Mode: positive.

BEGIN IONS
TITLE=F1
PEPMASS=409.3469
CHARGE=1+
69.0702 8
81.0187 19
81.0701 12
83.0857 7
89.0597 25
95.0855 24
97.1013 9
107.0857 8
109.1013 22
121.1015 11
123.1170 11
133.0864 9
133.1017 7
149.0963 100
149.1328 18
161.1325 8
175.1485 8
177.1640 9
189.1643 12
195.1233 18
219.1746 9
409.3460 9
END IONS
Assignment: Ion formula probably C29H45O+. Confidence 0.74. Retention 6.8 min.
Peak formulas, by exact mass: 69.0702 C5H9+; 81.0701 C6H9+; 83.0857 C6H11+; 95.0855 C7H11+; 97.1013 C7H13+; 107.0857 C8H11+; 109.1013 C8H13+; 121.1015 C9H13+; 123.1170 C9H15+; 133.1017 C10H13+; 149.0963 C10H13O+; 149.1328 C11H17+; 161.1325 C12H17+; 175.1485 C13H19+; 177.1640 C13H21+; 189.1643 C14H21+; 219.1746 C15H23O+; 409.3460 C29H45O+ (precursor)

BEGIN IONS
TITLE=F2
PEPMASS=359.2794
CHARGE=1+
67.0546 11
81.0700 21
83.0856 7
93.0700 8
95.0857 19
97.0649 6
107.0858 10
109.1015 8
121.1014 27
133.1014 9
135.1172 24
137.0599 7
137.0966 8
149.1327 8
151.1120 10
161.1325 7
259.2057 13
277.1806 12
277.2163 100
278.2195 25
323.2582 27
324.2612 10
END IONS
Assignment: Ion C20H39O5+, likely [M+H]+ of C20H38O5; structure open. Class: Fatty Acyls. Confidence 0.89. Retention 5.3 min.
Peak formulas, by exact mass: 67.0546 C5H7+; 81.0700 C6H9+; 83.0856 C6H11+; 93.0700 C7H9+; 95.0857 C7H11+; 97.0649 C6H9O+; 107.0858 C8H11+; 109.1015 C8H13+; 121.1014 C9H13+; 133.1014 C10H13+; 135.1172 C10H15+; 137.0599 C8H9O2+; 137.0966 C9H13O+; 149.1327 C11H17+; 151.1120 C10H15O+; 161.1325 C12H17+; 259.2057 C18H27O+; 277.2163 C18H29O2+; 323.2582 C20H35O3+

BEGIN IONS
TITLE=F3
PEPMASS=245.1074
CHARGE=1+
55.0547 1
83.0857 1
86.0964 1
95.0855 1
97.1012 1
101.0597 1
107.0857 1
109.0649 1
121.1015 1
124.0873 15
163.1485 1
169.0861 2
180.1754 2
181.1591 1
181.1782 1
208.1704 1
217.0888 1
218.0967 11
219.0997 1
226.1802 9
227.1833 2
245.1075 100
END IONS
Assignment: Ion formula probably C17H13N2+. The call may need more than this one scan. Retention 4.6 min.

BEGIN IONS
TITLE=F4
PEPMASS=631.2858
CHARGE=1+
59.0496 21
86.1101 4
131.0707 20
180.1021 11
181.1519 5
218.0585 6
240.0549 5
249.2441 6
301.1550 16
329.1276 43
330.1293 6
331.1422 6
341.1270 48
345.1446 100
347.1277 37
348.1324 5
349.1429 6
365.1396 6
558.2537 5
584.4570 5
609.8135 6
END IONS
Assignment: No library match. Formula: undetermined. Fragments with one fitting formula: 131.0707 C6H11O3+, 59.0496 C3H7O+. Retention 4.5 min.

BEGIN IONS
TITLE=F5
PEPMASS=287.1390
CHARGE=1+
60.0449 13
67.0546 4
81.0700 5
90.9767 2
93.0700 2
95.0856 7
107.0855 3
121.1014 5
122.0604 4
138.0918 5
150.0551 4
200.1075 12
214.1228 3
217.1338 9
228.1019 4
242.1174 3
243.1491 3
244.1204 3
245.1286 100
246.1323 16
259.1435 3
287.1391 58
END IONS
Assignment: Ion formula probably C16H19N2O3+. Confidence 0.60. Retention 4.5 min.
Peak formulas, by exact mass: 60.0449 C2H6NO+; 81.0700 C6H9+; 95.0856 C7H11+; 121.1014 C9H13+; 122.0604 C7H8NO+; 138.0918 C8H12NO+; 200.1075 C13H14NO+; 217.1338 C13H17N2O+; 245.1286 C14H17N2O2+; 287.1391 C16H19N2O3+ (precursor)

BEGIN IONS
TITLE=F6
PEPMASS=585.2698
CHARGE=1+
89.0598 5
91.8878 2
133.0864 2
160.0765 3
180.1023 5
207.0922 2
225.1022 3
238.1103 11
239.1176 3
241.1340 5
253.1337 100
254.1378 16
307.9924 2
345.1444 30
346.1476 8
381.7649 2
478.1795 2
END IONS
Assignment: Ion C33H37N4O6+, likely [M+H]+ of C33H36N4O6; structure open. Class: Tetrapyrroles and derivatives. Confidence 0.91. Retention 4.8 min.
Peak formulas, by exact mass: 180.1023 C10H14NO2+; 238.1103 C15H14N2O+•; 241.1340 C15H17N2O+; 253.1337 C16H17N2O+; 345.1444 C18H21N2O5+
Chance of each structure for C33H36N4O6 [M+H]+: C=CC1=C(C)C(=Cc2[nH]c(Cc3[nH]c(C=C4NC(=O)C(C)=C4CCC(=O)O)c(CCC(=O)O)c3C)c(C)c2C=C)NC1=O, p=0.14; C=CC1=C(C)C(=O)NC1=Cc1[nH]c(Cc2[nH]c(C=C3NC(=O)C(C)=C3CCC(=O)O)c(CCC(=O)O)c2C)c(C=C)c1C, p=0.07; C=C=c1c(C)c(O)[nH]c1=Cc1[nH]c(Cc2[nH]c(C=c3[nH]c(O)c(C)c3=CCC(=O)O)c(CCC(=O)O)c2C)c(C)c1C=C, p=0.04; other, p=0.75

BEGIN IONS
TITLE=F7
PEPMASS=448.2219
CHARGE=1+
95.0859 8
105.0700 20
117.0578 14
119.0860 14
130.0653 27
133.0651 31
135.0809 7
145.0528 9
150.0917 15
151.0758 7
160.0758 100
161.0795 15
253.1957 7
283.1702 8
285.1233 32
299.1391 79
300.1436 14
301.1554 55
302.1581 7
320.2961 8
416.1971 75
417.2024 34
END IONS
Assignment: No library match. Formula: undetermined. Neutral losses: CH4O to 416.1971. Fragments with one fitting formula: 151.0758 C9H11O2+, 150.0917 C9H12NO+, 135.0809 C9H11O+, 130.0653 C9H8N+, 119.0860 C9H11+, 105.0700 C8H9+, 95.0859 C7H11+. Often a marker: 130.0653 (indole methylene); isomers are possible. Retention 4.8 min.

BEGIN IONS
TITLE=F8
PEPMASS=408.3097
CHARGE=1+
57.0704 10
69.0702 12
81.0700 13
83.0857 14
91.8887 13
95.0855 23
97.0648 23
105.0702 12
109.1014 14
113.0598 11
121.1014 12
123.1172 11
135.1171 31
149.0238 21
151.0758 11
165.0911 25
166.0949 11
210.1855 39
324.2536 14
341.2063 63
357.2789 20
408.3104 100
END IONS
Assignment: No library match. Formula: undetermined. Fragments with one fitting formula: 151.0758 C9H11O2+, 135.1171 C10H15+, 123.1172 C9H15+, 121.1014 C9H13+, 113.0598 C6H9O2+, 109.1014 C8H13+, 105.0702 C8H9+, 97.0648 C6H9O+, 95.0855 C7H11+, 83.0857 C6H11+, 81.0700 C6H9+, 69.0702 C5H9+, 57.0704 C4H9+. Retention 5.8 min.

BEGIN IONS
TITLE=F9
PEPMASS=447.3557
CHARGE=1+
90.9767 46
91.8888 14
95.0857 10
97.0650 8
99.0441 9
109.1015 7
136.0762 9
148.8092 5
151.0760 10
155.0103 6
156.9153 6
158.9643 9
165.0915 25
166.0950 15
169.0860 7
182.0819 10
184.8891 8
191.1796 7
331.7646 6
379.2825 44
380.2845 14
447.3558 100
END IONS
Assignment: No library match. Formula: undetermined. Fragments with one fitting formula: 165.0915 C10H13O2+, 151.0760 C9H11O2+, 136.0762 C8H10NO+, 109.1015 C8H13+, 99.0441 C5H7O2+, 97.0650 C6H9O+, 95.0857 C7H11+. Often a marker: 136.0762 (tyrosine immonium); isomers are possible. Retention 6.7 min.

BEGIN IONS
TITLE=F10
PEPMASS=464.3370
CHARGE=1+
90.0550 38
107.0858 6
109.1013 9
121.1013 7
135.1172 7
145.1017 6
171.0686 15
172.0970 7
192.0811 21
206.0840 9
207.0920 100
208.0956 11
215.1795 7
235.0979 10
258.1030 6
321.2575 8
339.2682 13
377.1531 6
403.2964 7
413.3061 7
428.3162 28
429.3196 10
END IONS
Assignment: Ion formula probably C27H46NO5+. This scan alone may not settle the call. Retention 4.6 min.

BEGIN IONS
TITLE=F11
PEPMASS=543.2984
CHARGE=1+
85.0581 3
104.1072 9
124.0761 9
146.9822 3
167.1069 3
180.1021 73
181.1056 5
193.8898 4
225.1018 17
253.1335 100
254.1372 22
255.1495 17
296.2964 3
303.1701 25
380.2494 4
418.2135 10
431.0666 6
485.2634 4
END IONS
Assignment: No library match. Formula: undetermined. Fragments with one fitting formula: 124.0761 C7H10NO+, 104.1072 C5H14NO+. Retention 5.8 min.

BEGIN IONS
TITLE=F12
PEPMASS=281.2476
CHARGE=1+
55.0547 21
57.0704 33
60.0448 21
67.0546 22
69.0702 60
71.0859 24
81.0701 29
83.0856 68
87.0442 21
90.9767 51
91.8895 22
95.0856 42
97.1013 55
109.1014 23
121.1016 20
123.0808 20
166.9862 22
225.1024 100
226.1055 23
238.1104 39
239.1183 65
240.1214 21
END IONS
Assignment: Composition C18H33O2+; not identified further. Confidence 0.99. Retention 6.9 min.
Peak formulas, by exact mass: 55.0547 C4H7+; 57.0704 C4H9+; 67.0546 C5H7+; 69.0702 C5H9+; 71.0859 C5H11+; 81.0701 C6H9+; 83.0856 C6H11+; 87.0442 C4H7O2+; 95.0856 C7H11+; 97.1013 C7H13+; 109.1014 C8H13+; 121.1016 C9H13+; 123.0808 C8H11O+

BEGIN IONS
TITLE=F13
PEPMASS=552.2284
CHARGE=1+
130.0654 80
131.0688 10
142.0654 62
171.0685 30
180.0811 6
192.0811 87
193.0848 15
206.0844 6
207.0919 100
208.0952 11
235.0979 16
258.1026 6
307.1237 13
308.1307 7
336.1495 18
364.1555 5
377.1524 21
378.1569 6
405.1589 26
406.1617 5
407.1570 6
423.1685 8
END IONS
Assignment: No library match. Formula: undetermined. Fragments with one fitting formula: 142.0654 C10H8N+, 130.0654 C9H8N+. Often a marker: 130.0654 (indole methylene); isomers are possible. Retention 5.2 min.

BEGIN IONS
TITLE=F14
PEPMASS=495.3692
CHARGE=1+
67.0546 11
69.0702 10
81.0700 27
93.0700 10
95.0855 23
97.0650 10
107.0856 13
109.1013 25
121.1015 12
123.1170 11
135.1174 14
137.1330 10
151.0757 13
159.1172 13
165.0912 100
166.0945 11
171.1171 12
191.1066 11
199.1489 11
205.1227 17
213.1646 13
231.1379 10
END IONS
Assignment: Ion C29H51O6+, likely [M+H]+ of C29H50O6; structure open. Class: Prenol lipids. Confidence 0.88. Retention 4.7 min.
Peak formulas, by exact mass: 67.0546 C5H7+; 69.0702 C5H9+; 81.0700 C6H9+; 93.0700 C7H9+; 95.0855 C7H11+; 97.0650 C6H9O+; 107.0856 C8H11+; 109.1013 C8H13+; 121.1015 C9H13+; 123.1170 C9H15+; 135.1174 C10H15+; 137.1330 C10H17+; 151.0757 C9H11O2+; 159.1172 C12H15+; 165.0912 C10H13O2+; 171.1171 C13H15+; 191.1066 C12H15O2+; 199.1489 C15H19+; 205.1227 C13H17O2+; 213.1646 C16H21+; 231.1379 C15H19O2+

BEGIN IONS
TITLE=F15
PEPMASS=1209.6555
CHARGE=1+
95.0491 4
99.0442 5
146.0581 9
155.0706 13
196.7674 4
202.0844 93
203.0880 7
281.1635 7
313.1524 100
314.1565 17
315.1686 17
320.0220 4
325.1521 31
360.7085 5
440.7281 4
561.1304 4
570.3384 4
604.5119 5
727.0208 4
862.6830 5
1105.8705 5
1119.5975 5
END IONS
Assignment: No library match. Formula: undetermined. Fragments with one fitting formula: 155.0706 C8H11O3+, 99.0442 C5H7O2+. Retention 4.6 min.

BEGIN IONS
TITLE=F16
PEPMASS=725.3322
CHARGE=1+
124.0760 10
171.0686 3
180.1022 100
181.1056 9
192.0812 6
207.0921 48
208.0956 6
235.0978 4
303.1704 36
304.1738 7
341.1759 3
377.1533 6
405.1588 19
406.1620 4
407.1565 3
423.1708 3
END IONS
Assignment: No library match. Formula: undetermined. Fragments with one fitting formula: 124.0760 C7H10NO+. Retention 4.6 min.

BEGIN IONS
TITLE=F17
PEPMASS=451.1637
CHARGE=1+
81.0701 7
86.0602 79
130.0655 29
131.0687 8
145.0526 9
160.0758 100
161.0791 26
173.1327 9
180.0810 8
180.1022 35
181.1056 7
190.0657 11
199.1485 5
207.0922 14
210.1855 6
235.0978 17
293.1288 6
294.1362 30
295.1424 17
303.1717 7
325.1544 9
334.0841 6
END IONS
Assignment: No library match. Candidate ion formulas, none certain: C21H28N2O7P+ 0.11. Fragments with one fitting formula: 173.1327 C13H17+, 130.0655 C9H8N+, 86.0602 C4H8NO+, 81.0701 C6H9+. Often a marker: 130.0655 (indole methylene); isomers are possible. Retention 4.6 min.

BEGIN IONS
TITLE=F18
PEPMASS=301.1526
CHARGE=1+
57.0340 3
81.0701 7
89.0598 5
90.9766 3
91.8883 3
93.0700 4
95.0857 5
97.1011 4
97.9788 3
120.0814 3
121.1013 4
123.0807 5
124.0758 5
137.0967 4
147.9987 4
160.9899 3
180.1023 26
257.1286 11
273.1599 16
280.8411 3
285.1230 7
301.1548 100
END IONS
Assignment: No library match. Formula: undetermined. Fragments with one fitting formula: 137.0967 C9H13O+, 124.0758 C7H10NO+, 123.0807 C8H11O+, 121.1013 C9H13+, 120.0814 C8H10N+, 97.1011 C7H13+, 95.0857 C7H11+, 93.0700 C7H9+, 89.0598 C4H9O2+, 81.0701 C6H9+, 57.0340 C3H5O+. Often a marker: 89.0598 (polyethylene glycol unit); isomers are possible. Retention 5.7 min.

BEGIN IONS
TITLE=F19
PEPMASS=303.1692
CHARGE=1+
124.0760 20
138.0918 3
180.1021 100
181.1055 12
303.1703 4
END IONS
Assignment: Ion formula probably C17H23N2O3+. Confidence 0.53. Retention 4.5 min.
Peak formulas, by exact mass: 124.0760 C7H10NO+; 180.1021 C10H14NO2+; 303.1703 C17H23N2O3+ (precursor)

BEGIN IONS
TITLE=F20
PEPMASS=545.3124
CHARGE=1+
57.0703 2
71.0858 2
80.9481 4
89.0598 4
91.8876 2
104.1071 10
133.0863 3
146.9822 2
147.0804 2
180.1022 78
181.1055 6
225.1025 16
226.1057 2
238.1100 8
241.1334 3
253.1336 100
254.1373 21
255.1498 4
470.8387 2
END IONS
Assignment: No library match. Candidate ion formulas, none certain: C32H41N4O4+ 0.10. Fragments with one fitting formula: 104.1071 C5H14NO+. Retention 5.9 min.

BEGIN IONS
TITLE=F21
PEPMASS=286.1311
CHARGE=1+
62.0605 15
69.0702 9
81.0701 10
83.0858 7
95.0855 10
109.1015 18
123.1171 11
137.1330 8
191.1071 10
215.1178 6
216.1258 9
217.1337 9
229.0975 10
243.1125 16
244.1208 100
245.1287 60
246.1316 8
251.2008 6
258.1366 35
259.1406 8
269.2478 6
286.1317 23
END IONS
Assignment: Ion formula probably C14H16N5O2+. Retention 5.7 min.

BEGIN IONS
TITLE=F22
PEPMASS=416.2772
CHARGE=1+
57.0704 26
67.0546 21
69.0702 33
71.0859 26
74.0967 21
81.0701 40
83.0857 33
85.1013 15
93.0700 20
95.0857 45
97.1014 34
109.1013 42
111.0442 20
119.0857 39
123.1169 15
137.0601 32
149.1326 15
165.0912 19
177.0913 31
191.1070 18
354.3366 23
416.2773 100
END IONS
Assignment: Ion formula probably C18H43NO7P+. Another ion of the same compound would help confirm this. Confidence 0.59. Retention 5.7 min.
Peak formulas, by exact mass: 57.0704 C4H9+; 67.0546 C5H7+; 69.0702 C5H9+; 71.0859 C5H11+; 81.0701 C6H9+; 83.0857 C6H11+; 85.1013 C6H13+; 93.0700 C7H9+; 95.0857 C7H11+; 97.1014 C7H13+; 109.1013 C8H13+; 111.0442 C6H7O2+; 119.0857 C9H11+; 123.1169 C9H15+; 137.0601 C8H9O2+; 149.1326 C11H17+; 165.0912 C10H13O2+; 177.0913 C11H13O2+; 191.1070 C12H15O2+; 416.2773 C18H43NO7P+ (precursor)
